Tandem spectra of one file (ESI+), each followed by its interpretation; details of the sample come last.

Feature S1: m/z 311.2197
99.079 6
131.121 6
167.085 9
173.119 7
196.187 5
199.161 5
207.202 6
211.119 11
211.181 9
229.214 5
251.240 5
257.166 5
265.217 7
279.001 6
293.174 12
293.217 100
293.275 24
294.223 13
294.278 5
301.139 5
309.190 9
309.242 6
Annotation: Composition C18H31O4+; not identified further. A better scan would help confirm this. Some main peaks are unassigned, so the spectrum may be mixed. Retention time: 5.7 min.

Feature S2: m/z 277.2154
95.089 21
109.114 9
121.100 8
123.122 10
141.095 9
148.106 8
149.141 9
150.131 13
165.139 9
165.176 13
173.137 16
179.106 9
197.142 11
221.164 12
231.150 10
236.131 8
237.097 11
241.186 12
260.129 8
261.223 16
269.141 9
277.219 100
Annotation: Not annotated. Retention time: 5.6 min.

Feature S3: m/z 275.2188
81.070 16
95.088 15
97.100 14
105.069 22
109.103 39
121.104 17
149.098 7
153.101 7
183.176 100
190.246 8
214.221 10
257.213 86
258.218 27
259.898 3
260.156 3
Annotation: Composition C15H31O4+; not identified further. A better scan would help confirm this. Retention time: 5.8 min.

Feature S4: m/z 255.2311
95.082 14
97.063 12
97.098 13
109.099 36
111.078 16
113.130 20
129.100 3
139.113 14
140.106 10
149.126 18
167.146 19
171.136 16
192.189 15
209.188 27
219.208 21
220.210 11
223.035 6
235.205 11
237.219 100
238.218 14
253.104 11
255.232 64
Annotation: Composition C16H31O2+; not identified further. A better scan would help confirm this. Retention time: 5.7 min.

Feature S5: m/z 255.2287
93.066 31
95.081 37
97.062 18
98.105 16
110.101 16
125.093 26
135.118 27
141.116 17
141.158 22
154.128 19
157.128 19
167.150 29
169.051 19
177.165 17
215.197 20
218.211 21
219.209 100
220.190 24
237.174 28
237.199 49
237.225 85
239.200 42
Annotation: Mass differences fit H2O + NH3 to 220.190, 2 H2O to 219.209. Retention time: 5.8 min.

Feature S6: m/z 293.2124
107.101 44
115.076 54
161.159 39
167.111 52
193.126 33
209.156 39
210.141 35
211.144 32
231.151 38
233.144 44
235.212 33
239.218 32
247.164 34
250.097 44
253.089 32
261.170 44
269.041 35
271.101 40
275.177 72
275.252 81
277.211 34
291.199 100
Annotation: Composition C18H29O3+; not identified further. A better scan would help confirm this. Retention time: 5.8 min.

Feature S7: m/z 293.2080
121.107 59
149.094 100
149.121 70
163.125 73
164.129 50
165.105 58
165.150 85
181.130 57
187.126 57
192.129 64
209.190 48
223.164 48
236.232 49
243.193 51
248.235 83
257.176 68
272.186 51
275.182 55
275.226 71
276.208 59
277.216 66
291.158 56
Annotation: Composition C18H29O3+; not identified further. A better scan would help confirm this. Some main peaks are unassigned, so the spectrum may be mixed. Retention time: 5.8 min.

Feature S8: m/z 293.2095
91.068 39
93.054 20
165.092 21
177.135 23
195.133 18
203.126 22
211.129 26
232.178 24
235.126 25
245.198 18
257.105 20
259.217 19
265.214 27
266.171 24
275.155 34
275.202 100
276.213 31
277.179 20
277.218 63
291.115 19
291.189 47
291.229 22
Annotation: Mass differences fit CO to 265.214. Fragments with one fitting formula: 93.054 C3H9O3+. Retention time: 5.9 min.

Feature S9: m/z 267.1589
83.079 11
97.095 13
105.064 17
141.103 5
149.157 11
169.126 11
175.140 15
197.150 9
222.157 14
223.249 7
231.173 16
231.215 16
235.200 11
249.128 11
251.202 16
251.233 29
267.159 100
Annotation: Ion formula probably C15H23O4+. A better scan would help confirm this. Retention time: 5.8 min.

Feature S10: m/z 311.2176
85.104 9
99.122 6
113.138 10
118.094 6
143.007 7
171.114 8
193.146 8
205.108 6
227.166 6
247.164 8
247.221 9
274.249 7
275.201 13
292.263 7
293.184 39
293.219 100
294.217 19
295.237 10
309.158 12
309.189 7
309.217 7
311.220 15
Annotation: Ion formula probably C16H32NaO4+. A better scan would help confirm this. Some main peaks are unassigned, so the spectrum may be mixed. Retention time: 5.7 min.

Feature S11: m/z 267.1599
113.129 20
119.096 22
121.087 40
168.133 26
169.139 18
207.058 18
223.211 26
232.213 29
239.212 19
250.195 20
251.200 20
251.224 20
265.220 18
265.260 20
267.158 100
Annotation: Ion formula probably C15H23O4+. A better scan would help confirm this. Retention time: 5.8 min.

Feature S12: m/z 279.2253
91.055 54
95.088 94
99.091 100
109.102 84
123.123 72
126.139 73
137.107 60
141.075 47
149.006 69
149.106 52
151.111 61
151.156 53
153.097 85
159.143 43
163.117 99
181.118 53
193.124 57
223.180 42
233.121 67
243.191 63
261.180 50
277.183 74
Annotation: No confident match or formula. Retention time: 5.8 min.

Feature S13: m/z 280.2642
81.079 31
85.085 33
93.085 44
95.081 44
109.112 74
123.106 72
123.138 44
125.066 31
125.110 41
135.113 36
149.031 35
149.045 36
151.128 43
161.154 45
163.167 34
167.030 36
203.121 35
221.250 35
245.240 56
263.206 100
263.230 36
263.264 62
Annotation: Ion formula probably C18H34NO+. A better scan would help confirm this. Some main peaks are unassigned, so the spectrum may be mixed. Retention time: 5.7 min.

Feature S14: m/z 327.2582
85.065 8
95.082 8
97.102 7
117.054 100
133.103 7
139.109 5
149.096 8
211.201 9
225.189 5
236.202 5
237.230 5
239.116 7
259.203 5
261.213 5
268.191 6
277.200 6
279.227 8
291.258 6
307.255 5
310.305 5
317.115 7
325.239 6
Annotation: Fragments with one fitting formula: 117.054 C5H9O3+, 97.102 C7H13+, 85.065 C5H9O+. Retention time: 5.9 min.

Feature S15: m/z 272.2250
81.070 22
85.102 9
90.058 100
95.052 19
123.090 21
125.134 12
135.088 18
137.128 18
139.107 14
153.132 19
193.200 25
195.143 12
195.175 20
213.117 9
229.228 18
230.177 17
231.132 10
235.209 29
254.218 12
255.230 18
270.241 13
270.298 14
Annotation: Mass differences fit C3H6 to 230.177. Retention time: 5.8 min.

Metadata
Species: Homo sapiens
Instrument: maXis
Preparation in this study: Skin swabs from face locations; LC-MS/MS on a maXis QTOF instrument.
Time: day 1, 8 hours after first use
Material: facial skin swab
Treatment: Colgate facial cleanser
Study: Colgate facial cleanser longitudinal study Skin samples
